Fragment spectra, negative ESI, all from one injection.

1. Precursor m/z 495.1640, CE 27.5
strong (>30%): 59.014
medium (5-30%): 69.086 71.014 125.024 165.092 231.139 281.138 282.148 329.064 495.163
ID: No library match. Formula: undetermined. Low-mass fragments fit 125.024 C6H5O3-, 71.014 C3H3O2-, 59.014 C2H3O2-.

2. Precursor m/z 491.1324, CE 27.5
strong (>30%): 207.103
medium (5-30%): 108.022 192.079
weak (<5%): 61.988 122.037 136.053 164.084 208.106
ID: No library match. Formula: undetermined.

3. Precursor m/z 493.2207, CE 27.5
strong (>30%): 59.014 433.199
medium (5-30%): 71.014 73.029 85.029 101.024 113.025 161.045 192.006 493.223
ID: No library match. Ranked ion formulas (unconfirmed): C22H38O10P- 0.62. The first would be C22H39O10P as [M-H]-. Assuming C22H38O10P-: main product ions: 433.199 C20H34O8P-, 161.045 C6H9O5-, 113.025 C5H5O3-, 101.024 C4H5O3-, 85.029 C4H5O2-, 73.029 C3H5O2-, 71.014 C3H3O2-, 59.014 C2H3O2-. Losses from the precursor: C2H4O2 to 433.199.

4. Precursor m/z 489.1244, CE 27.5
strong (>30%): 192.006 207.030 [C10H7O5-] 489.125 [C20H25O14- (precursor)]
medium (5-30%): 161.082 [C7H13O4-] 190.027 193.014 [C9H5O5-] 194.022 [C9H6O5-•] 222.017 [C10H6O6-•] 234.017 [C11H6O6-•] 249.040 [C12H9O6-]
ID: Tentatively COc1c(O)cc2c(c1O)C1OC(COC3OC(CO)C(O)C(O)C3O)C(O)C(O)C1OC2=O or a related isomer (C20H26O14, [M-H]-). Estimated probability 0.51.
Candidates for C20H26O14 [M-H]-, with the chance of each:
  COc1c(O)cc2c(c1O)C1OC(COC3OC(CO)C(O)C(O)C3O)C(O)C(O)C1OC2=O 0.07
  COc1c(OC2OC(OC)C(O)C(O)C2O)cc2c(c1O)C1OC(CO)C(O)C(O)C1OC2=O 0.04
  not listed 0.89

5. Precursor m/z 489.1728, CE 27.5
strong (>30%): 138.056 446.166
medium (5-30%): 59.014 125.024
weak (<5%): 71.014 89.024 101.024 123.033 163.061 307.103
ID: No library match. Ranked ion formulas (unconfirmed): C20H29N2O12- 0.87. The first would be C20H30N2O12 as [M-H]-. Assuming C20H29N2O12-: fragments: 446.166 C19H28NO11-, 163.061 C6H11O5-, 138.056 C7H8NO2-, 125.024 C6H5O3-, 71.014 C3H3O2-, 59.014 C2H3O2-. Losses from the precursor: HNCO to 446.166.

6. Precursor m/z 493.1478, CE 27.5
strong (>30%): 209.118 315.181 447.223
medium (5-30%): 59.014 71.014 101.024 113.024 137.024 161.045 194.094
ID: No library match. Formula: undetermined. Low-mass fragments fit 161.045 C6H9O5-, 113.024 C5H5O3-, 101.024 C4H5O3-, 71.014 C3H3O2-, 59.014 C2H3O2-.

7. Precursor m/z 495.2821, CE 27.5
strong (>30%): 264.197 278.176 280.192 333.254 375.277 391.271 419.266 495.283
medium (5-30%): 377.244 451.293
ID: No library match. Ranked ion formulas (unconfirmed): C24H39N4O7- 0.25. Losses from the precursor: CO2 to 451.293.

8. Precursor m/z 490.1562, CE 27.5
strong (>30%): 182.046 [C8H8NO4-] 490.157 [C20H28NO13- (precursor)]
medium (5-30%): 59.014 [C2H3O2-] 61.988 152.048
weak (<5%): 71.014 101.024 137.024 167.022 298.143
ID: Best ion formula, uncertain: C20H28NO13-. Estimated probability 0.62.

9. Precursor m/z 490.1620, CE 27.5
strong (>30%): 106.066 [C7H8N-] 134.061 [C8H8NO-] 160.040 [C9H6NO2-] 313.119 [C17H17N2O4-] 490.162 [C26H24N3O7- (precursor)]
medium (5-30%): 152.072 [C8H10NO2-] 211.134 285.124 [C16H17N2O3-] 446.172 [C25H24N3O5- (loss of CO2)] 472.151 [C26H22N3O6- (loss of H2O)]
ID: Best ion formula, uncertain: C26H24N3O7-. Estimated probability 0.61.
Candidates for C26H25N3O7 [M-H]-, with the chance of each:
  Cc1cc(C)c2c(c1)C1(NC(CCC(=O)O)C3C(=O)N(Cc4ccc5c(c4)OCO5)C(=O)C31)C(=O)N2 0.08
  CCc1ccc2c(c1)C1(NC(CCC(=O)O)C3C(=O)N(Cc4ccc5c(c4)OCO5)C(=O)C31)C(=O)N2 0.05
  not listed 0.87

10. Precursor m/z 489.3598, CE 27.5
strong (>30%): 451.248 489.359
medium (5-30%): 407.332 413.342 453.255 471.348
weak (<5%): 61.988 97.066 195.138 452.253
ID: Best ion formula, uncertain: C30H49O5-.

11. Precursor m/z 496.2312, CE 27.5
strong (>30%): 78.959 [O3P-] 152.996 [C3H6O5P-] 162.839
medium (5-30%): 61.988 433.236
weak (<5%): 96.970 [H2O4P-] 150.980 171.007 [C3H8O6P-]
ID: Likely formula C21H40NO10P ([M-H]-, ion C21H39NO10P-). Class: Glycerophospholipids. Estimated probability 0.74.

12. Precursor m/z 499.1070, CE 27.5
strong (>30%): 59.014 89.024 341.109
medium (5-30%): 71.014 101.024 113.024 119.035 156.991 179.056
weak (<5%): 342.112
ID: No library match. Formula: undetermined. Low-mass fragments fit 119.035 C4H7O4-, 113.024 C5H5O3-, 101.024 C4H5O3-, 89.024 C3H5O3-, 71.014 C3H3O2-, 59.014 C2H3O2-.

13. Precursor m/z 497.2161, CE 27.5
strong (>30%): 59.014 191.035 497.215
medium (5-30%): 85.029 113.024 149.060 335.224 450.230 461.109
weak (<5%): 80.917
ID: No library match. Formula: undetermined. Low-mass fragments fit 113.024 C5H5O3-, 85.029 C4H5O2-, 59.014 C2H3O2-.

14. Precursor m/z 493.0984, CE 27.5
strong (>30%): 192.006 193.014 [C9H5O5-]
medium (5-30%): 164.011 207.030 [C10H7O5-] 234.016 235.025 [C11H7O6-] 493.099 [C22H21O13- (precursor)]
weak (<5%): 124.016 165.019 [C8H5O4-] 194.021
ID: Likely formula C22H22O13 ([M-H]-, ion C22H21O13-). Estimated probability 1.00.
Candidates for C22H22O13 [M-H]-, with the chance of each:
  COc1c(O)cc(C(=O)OCC2OC3c4c(cc(O)c(OC)c4O)C(=O)OC3C(O)C2O)cc1O 0.12
  not listed 0.88

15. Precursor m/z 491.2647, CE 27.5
strong (>30%): 78.959 152.996 361.239 [C22H33O4-] 373.238 [C23H33O4-] 400.225 [C24H32O5-•] 415.249 [C25H35O5- (loss of C2H4O3)] 491.265 [C27H39O8- (precursor)]
medium (5-30%): 137.024 [C7H5O3-] 433.235 447.274
ID: Best ion formula, uncertain: C27H39O8-. Estimated probability 0.90.

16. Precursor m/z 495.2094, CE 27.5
strong (>30%): 88.988 [C2HO4-] 89.024 [C3H5O3-] 169.014 [C7H5O5-]
medium (5-30%): 59.014 [C2H3O2-] 60.993 [CHO3-] 125.024 [C6H5O3-] 137.024 [C7H5O3-]
weak (<5%): 71.014 333.097 457.079
ID: Best ion formula, uncertain: C21H35O13-. Estimated probability 0.66.

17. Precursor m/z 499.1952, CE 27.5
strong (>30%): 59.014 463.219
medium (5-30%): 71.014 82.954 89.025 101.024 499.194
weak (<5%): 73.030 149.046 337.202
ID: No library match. Formula: undetermined. Losses from the precursor: HCl to 463.219. Low-mass fragments fit 101.024 C4H5O3-, 89.025 C3H5O3-, 71.014 C3H3O2-, 59.014 C2H3O2-.

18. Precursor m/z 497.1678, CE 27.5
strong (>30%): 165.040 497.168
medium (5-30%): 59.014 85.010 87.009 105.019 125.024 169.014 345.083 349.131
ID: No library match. Formula: undetermined. Low-mass fragments fit 125.024 C6H5O3-, 105.019 C3H5O4-, 87.009 C3H3O3-, 59.014 C2H3O2-.

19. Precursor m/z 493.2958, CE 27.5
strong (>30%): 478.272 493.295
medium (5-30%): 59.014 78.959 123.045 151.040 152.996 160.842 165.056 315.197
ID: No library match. Formula: undetermined. Low-mass fragments fit 123.045 C7H7O2-, 59.014 C2H3O2-.

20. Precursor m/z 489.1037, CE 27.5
strong (>30%): 271.025 300.027 [C15H8O7-•] 301.035 [C15H9O7-] 489.104 [C23H21O12- (precursor)]
medium (5-30%): 59.014 [C2H3O2-] 151.004 178.999 243.030 [C13H7O5-] 255.030
weak (<5%): 121.030
ID: Tentatively CC(=O)OC1C(C)OC(Oc2c(-c3ccc(O)c(O)c3)oc3cc(O)cc(O)c3c2=O)C(O)C1O or a related isomer (C23H22O12, [M-H]-). Estimated probability 0.53.

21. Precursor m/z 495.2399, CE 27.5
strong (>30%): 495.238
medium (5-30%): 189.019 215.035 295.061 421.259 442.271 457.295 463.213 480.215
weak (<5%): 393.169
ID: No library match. Ranked ion formulas (unconfirmed): C29H35O7- 0.23. Losses from the precursor: CH4O to 463.213.

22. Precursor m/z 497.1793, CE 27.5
strong (>30%): 59.014 [C2H3O2-] 293.088 [C11H17O9-]
medium (5-30%): 71.014 [C3H3O2-] 89.024 [C3H5O3-] 96.960 101.024 [C4H5O3-] 149.046 [C5H9O5-] 191.035 [C10H7O4-] 329.064 [C11H18ClO9-] 335.222
ID: Likely formula C21H34O11 ([M+Cl]-, ion C21H34ClO11-). Estimated probability 0.77.

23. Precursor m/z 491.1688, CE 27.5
strong (>30%): 59.014 [C2H3O2-] 73.029 [C3H5O2-]
medium (5-30%): 71.014 [C3H3O2-] 89.024 [C3H5O3-] 101.024 [C4H5O3-] 113.024 [C5H5O3-] 124.077 137.097 [C9H13O-] 161.045 [C6H9O5-] 287.141
ID: Best ion formula, uncertain: C22H32ClO10-. Estimated probability 0.51.

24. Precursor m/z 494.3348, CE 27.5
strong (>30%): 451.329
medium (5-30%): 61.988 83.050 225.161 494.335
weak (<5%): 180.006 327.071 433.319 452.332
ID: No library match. Formula: undetermined. Losses from the precursor: HNCO to 451.329. Low-mass fragments fit 83.050 C5H7O-.

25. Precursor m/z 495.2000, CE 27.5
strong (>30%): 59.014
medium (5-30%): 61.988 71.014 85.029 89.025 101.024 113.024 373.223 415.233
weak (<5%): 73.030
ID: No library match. Formula: undetermined. Losses from the precursor: HPO3 to 415.233. Low-mass fragments fit 113.024 C5H5O3-, 101.024 C4H5O3-, 89.025 C3H5O3-, 85.029 C4H5O2-, 71.014 C3H3O2-, 59.014 C2H3O2-.

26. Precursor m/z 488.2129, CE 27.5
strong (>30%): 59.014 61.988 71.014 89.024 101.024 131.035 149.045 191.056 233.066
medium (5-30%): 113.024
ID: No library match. Ranked ion formulas (unconfirmed): C22H34NO11- 0.69. Assuming C22H34NO11-: fragments: 233.066 C9H13O7-, 191.056 C7H11O6-, 149.045 C5H9O5-, 131.035 C5H7O4-, 113.024 C5H5O3-, 101.024 C4H5O3-, 89.024 C3H5O3-, 71.014 C3H3O2-, 59.014 C2H3O2-.

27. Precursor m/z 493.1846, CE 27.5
strong (>30%): 59.014 [C2H3O2-]
medium (5-30%): 61.988 71.014 [C3H3O2-] 73.029 [C3H5O2-] 85.029 [C4H5O2-] 101.025 [C4H5O3-] 197.117 [C11H17O3-] 371.207 [C19H31O7-] 413.218 [C21H33O8- (loss of CHClO2)] 419.228
ID: Best ion formula, uncertain: C22H34ClO10-. Estimated probability 0.66.

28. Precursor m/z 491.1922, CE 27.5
strong (>30%): 59.014 [C2H3O2-] 125.024 [C6H5O3-] 344.126 [C19H20O6-•] 359.150 [C20H23O6-] 491.192 [C25H31O10- (precursor)]
medium (5-30%): 71.014 [C3H3O2-] 89.024 [C3H5O3-] 109.030 [C6H5O2-] 161.024 [C9H5O3-] 287.056 [C15H11O6-]
ID: Tentatively Schizandriside, COc1cc(C2c3cc(O)c(OC)cc3CC(CO)C2COC2OCC(O)C(O)C2O)ccc1O or a related isomer (C25H32O10, [M-H]-). Estimated probability 0.52.
Candidates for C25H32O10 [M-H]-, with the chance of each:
  Schizandriside, COc1cc(C2c3cc(O)c(OC)cc3CC(CO)C2COC2OCC(O)C(O)C2O)ccc1O 0.19
  Isolariciresinol 9'-O-arabinofuranoside, COc1cc(C2c3cc(O)c(OC)cc3CC(CO)C2COC2OC(CO)C(O)C2O)ccc1O 0.06
  not listed 0.75

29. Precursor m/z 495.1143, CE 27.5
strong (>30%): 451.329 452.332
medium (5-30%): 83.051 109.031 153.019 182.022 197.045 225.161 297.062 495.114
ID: The ion is C22H23O13-. Much of the strong signal is not assigned to this ion.

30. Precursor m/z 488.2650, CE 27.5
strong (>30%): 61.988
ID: Best ion formula, uncertain: C27H38NO7-. Estimated probability 0.52.

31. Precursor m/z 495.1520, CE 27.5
strong (>30%): 109.029 [C6H5O2-] 153.019 [C7H5O4-] 495.152 [C23H27O12- (precursor)]
medium (5-30%): 59.014 [C2H3O2-] 121.029 [C7H5O2-] 135.045 [C8H7O2-] 153.055 [C8H9O3-] 183.030 [C8H7O5-] 197.046 [C9H9O5-] 239.056 [C11H11O6-]
ID: Likely formula C23H28O12 ([M-H]-, ion C23H27O12-). Estimated probability 0.75.

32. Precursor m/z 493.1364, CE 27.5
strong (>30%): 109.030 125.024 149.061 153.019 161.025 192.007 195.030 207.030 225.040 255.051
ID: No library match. Ranked ion formulas (unconfirmed): C23H25O12- 0.58; C24H29O7S2- 0.14; C24H21N4O8- 0.11. The first would be C23H26O12 as [M-H]-. Assuming C23H25O12-: main product ions: 255.051 C11H11O7-, 225.040 C10H9O6-, 207.030 C10H7O5-, 195.030 C9H7O5-, 161.025 C9H5O3-, 153.019 C7H5O4-, 149.061 C9H9O2-, 125.024 C6H5O3-, 109.030 C6H5O2-.

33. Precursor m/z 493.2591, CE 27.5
strong (>30%): 493.260 [C30H37O6- (precursor)]
medium (5-30%): 123.009 124.017 [C6H4O3-•] 137.024 [C7H5O3-] 165.019 [C8H5O4-] 435.217 [C27H31O5- (loss of C3H6O)] 447.217 [C28H31O5- (loss of C2H6O)] 461.233 [C29H33O5- (loss of CH4O)] 463.210 478.235
ID: Best ion formula, uncertain: C30H37O6-. Estimated probability 0.60.

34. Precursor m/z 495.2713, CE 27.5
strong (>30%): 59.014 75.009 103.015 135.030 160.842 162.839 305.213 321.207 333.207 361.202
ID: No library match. Formula: undetermined. Low-mass fragments fit 75.009 C2H3O3-, 59.014 C2H3O2-.

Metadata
Organism listed for the study: Ardisia japonica
Acquired on: Q Exactive
Study: Reference metabolome of Ardisia japonica, several tissues, redundant spectra removed
